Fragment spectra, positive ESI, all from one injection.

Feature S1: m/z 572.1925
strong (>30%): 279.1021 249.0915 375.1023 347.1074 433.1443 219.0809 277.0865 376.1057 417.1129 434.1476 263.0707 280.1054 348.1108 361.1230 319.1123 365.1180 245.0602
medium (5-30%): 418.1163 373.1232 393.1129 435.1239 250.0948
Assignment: Best ion formula, uncertain: C32H30NO9+. Another ion of the same compound would help confirm this. (p = 0.78). Elutes at 7.6 min.

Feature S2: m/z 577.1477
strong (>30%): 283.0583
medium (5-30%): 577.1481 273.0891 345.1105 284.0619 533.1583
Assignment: Likely formula C32H26O9 ([M+Na]+, ion C32H26NaO9+). Another ion of the same compound would help confirm this. (p = 0.78). Elutes at 7.6 min.

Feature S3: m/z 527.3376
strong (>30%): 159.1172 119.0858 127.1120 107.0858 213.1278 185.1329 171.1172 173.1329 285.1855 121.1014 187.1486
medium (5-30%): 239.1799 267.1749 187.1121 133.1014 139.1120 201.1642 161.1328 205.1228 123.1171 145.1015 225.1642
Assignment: Fragment formulas: 159.1172 C12H15+, 127.1120 C8H15O+, 119.0858 C9H11+. Likely formula C32H46O6 ([M+H]+, ion C32H47O6+). (p = 0.85). Elutes at 7.5 min.

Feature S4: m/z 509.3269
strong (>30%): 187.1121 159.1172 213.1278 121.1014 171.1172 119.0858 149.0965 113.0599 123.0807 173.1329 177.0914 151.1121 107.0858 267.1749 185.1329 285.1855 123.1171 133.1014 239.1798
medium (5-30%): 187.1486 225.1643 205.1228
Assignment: Best ion formula, uncertain: C32H45O5+. Another ion of the same compound would help confirm this. (p = 0.87). Elutes at 7.5 min.

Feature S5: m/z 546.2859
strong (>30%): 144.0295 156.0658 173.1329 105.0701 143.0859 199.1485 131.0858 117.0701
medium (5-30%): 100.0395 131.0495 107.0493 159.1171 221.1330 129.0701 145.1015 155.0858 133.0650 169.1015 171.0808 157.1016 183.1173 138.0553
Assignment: Candidate ion formulas, none certain: C33H40NO6+, score 0.51. If C33H40NO6+: fragment formulas: 199.1485 C15H19+, 173.1329 C13H17+, 156.0658 C7H10NO3+, 144.0295 C5H6NO4+, 143.0859 C11H11+, 105.0701 C8H9+. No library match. Elutes at 7.5 min.

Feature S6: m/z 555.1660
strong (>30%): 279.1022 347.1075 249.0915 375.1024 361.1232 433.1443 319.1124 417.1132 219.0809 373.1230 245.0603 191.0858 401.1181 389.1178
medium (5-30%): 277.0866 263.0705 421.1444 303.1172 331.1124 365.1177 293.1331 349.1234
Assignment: Precursor loses C6H12O6 to 375.1024. Fragment formulas: 375.1024 C26H15O3+, 347.1075 C25H15O2+, 279.1022 C18H15O3+, 249.0915 C17H13O2+. Likely formula C32H26O9 ([M+H]+, ion C32H27O9+). (p = 0.84). Elutes at 7.6 min.

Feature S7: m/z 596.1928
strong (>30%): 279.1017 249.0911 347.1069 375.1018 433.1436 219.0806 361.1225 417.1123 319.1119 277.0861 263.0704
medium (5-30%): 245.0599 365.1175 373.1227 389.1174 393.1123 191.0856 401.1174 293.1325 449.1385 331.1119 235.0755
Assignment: Precursor loses C8H13NO5 to 393.1123. Best ion formula, uncertain: C34H30NO9+. Another ion of the same compound would help confirm this. (p = 0.64). Elutes at 7.6 min.

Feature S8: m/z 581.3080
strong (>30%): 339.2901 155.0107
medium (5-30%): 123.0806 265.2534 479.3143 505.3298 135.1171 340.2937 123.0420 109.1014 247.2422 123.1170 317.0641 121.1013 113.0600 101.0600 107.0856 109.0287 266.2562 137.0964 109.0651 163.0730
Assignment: Likely formula C29H44N2O10 ([M+H]+, ion C29H45N2O10+). This scan alone may not settle the call. (p = 0.78). Elutes at 7.5 min.

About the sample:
Organism: Streptomyces sp.
MS platform: Q Exactive
Preparation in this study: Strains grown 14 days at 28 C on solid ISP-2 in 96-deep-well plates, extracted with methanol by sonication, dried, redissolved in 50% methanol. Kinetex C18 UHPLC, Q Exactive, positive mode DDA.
Method: C18 reversed phase, positive mode DDA, Q Exactive
Time: 14 days
Medium: ISP-2 agar
Material: culture extract
Extract: methanol
Study: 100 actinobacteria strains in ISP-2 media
